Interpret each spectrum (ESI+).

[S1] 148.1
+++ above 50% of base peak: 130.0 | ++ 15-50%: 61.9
Likely inorganic or metal-containing ion. A better scan would help confirm this. Observed at 5.0 min.

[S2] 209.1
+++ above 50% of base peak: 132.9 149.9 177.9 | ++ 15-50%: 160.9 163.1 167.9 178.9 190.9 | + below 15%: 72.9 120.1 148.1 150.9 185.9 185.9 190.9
Likely inorganic or metal-containing ion. A better scan would help confirm this. The spectrum may be mixed. Observed at 5.0 min.

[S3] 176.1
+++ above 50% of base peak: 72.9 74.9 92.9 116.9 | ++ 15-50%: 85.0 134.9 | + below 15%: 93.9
Likely inorganic or metal-containing ion. A better scan would help confirm this. Observed at 5.0 min.

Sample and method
MS platform: ABI Sciex 5600 TripleTOF
Run type: standard
Sample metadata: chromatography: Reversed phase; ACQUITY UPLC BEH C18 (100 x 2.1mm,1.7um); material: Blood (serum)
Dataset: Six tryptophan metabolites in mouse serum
